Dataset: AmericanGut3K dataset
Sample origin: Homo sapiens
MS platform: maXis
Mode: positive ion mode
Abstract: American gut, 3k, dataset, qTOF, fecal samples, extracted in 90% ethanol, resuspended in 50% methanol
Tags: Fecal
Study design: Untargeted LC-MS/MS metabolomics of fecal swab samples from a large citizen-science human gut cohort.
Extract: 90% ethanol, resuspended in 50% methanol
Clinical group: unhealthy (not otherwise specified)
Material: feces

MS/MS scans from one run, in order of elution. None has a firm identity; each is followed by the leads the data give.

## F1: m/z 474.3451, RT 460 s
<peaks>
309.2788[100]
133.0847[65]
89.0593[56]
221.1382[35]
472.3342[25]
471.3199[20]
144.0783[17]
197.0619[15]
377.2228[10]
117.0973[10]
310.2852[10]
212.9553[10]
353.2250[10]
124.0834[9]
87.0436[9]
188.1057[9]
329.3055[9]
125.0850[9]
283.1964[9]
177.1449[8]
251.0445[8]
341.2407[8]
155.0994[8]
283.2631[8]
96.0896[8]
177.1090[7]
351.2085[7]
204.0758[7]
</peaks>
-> By mass alone: 89.0593 C4H9O2+, 87.0436 C4H7O2+. Commonly read as 89.0593 (polyethylene glycol unit), though other structures fit.

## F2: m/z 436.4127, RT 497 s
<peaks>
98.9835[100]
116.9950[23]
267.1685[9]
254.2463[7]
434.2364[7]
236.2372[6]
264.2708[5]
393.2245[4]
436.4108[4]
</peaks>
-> Tentative composition C28H54NO2+. This scan alone may not settle the call. Some main peaks are unassigned, so the spectrum may be mixed.

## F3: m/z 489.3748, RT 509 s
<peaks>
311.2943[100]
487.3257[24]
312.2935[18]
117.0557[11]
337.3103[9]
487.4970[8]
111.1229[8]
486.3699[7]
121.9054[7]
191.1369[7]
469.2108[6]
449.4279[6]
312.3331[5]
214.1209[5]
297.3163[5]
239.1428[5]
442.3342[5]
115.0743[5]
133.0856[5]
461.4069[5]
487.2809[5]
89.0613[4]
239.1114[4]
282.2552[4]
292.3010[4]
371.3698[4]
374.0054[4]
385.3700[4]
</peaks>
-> Ion formula C27H53O7+; adduct and structure open. This scan alone may not settle the call.
Assigned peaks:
115.0743 C6H11O2+
239.1114 C9H19O7+
239.1428 C17H19O+
297.3163 C20H41O+
311.2943 C20H39O2+
337.3103 C22H41O2+

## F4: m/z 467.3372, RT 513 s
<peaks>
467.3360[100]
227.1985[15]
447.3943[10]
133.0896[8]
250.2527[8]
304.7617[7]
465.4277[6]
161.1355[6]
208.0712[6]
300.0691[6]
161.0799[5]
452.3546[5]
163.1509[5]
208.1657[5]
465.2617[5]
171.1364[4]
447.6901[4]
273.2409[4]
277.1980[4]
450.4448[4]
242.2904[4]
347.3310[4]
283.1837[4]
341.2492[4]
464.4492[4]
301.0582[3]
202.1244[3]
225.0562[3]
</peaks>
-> Tentative composition C27H47O6+. This scan alone may not settle the call.

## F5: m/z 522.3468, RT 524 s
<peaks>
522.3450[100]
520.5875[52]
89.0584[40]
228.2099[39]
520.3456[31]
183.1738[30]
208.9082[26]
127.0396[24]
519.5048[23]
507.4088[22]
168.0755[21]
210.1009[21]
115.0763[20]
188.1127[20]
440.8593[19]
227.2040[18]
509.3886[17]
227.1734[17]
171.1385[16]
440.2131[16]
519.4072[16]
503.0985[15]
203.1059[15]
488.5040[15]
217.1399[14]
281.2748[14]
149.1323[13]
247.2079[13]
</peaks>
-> By mass alone: 171.1385 C10H19O2+, 149.1323 C11H17+, 127.0396 C6H7O3+.

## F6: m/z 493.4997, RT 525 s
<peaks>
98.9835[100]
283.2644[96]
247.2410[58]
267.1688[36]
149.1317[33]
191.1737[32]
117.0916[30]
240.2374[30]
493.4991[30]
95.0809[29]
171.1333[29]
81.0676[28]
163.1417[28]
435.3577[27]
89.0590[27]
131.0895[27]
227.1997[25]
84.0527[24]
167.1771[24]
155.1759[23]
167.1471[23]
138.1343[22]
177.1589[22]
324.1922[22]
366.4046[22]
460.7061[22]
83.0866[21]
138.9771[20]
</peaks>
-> By mass alone: 149.1317 C11H17+, 117.0916 C6H13O2+, 89.0590 C4H9O2+. Commonly read as 89.0590 (polyethylene glycol unit), though other structures fit.

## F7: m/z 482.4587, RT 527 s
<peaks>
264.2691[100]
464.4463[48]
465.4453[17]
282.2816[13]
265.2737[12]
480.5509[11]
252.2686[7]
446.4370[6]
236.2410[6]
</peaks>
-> A weak lead: Cer 30:1;O2, C30H59NO3, [M+H]+.
Assigned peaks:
252.2686 C17H34N+
264.2691 C18H34N+
446.4370 C30H56NO+
464.4463 C30H58NO2+

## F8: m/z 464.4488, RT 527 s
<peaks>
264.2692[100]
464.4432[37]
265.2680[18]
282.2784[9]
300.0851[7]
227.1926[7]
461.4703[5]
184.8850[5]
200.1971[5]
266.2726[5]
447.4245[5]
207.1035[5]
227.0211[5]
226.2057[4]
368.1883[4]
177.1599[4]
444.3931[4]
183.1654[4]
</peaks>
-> Tentative composition C30H58NO2+. This scan alone may not settle the call.
Assigned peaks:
264.2692 C18H34N+
282.2784 C18H36NO+
464.4432 C30H58NO2+ (precursor)

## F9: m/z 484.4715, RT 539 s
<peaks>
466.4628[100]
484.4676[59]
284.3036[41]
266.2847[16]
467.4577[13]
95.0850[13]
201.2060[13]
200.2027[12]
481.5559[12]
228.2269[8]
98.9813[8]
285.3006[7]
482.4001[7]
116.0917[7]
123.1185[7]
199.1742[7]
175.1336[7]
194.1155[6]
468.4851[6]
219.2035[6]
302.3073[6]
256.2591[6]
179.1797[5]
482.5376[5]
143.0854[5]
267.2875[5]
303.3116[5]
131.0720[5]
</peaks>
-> Precursor loses H2O to 466.4628. By mass alone: 143.0854 C11H11+, 95.0850 C7H11+.

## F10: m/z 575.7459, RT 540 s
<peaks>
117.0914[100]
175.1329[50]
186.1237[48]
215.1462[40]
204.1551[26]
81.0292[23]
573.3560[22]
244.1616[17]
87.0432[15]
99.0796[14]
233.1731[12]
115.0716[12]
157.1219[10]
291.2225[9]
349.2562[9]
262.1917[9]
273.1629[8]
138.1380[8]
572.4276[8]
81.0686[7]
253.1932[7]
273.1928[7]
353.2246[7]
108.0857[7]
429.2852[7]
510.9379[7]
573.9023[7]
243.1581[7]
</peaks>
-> By mass alone: 117.0914 C6H13O2+, 87.0432 C4H7O2+.

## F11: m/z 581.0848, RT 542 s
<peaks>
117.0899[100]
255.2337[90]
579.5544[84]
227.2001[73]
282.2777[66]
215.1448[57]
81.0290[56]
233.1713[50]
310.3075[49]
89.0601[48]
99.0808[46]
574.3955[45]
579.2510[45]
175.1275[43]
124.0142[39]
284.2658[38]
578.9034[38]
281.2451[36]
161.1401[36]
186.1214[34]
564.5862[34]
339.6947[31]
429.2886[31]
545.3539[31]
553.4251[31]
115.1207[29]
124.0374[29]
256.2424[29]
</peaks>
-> By mass alone: 161.1401 C6H17N4O+, 99.0808 C6H11O+, 89.0601 C4H9O2+. Commonly read as 89.0601 (polyethylene glycol unit), though other structures fit.

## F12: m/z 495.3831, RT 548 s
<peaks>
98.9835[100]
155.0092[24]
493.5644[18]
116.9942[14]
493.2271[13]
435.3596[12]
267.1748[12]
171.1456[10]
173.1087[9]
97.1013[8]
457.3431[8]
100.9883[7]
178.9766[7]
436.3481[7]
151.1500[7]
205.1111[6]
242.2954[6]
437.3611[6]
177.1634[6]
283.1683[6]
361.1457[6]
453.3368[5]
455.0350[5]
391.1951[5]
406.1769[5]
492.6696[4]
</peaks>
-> Formula candidates: C26H56O6P+ 0.09. Precursor loses C2H4O2 to 435.3596. By mass alone: 97.1013 C7H13+.

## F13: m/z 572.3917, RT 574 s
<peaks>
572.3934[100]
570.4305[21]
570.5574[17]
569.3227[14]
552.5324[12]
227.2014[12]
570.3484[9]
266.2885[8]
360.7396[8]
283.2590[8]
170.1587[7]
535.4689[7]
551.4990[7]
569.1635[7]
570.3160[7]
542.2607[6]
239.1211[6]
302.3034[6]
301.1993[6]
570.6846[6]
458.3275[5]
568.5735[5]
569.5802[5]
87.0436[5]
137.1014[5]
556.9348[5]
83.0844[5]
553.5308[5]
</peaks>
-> By mass alone: 87.0436 C4H7O2+, 83.0844 C6H11+.

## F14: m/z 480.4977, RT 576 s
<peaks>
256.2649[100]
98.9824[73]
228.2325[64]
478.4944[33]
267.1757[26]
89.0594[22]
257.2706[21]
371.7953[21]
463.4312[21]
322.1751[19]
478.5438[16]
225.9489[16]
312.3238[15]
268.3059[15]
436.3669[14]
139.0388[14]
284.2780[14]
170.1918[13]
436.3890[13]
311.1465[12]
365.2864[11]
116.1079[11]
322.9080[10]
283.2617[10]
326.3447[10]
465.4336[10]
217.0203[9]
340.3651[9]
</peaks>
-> By mass alone: 116.1079 C6H14NO+, 89.0594 C4H9O2+. Commonly read as 89.0594 (polyethylene glycol unit), though other structures fit.

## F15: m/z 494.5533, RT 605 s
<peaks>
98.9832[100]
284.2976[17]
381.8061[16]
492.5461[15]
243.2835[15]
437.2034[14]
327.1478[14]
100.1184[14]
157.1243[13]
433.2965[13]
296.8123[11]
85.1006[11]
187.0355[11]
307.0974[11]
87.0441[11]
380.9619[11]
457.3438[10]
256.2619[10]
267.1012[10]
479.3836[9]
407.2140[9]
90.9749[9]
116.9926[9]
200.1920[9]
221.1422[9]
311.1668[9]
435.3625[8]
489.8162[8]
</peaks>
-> By mass alone: 87.0441 C4H7O2+, 85.1006 C6H13+.

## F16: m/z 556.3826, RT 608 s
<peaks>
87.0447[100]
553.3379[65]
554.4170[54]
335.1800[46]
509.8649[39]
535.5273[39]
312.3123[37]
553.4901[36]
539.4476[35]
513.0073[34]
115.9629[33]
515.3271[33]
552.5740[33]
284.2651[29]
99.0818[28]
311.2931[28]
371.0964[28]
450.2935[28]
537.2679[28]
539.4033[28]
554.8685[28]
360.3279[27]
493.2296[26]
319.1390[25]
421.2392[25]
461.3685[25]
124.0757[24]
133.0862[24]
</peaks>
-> By mass alone: 87.0447 C4H7O2+.
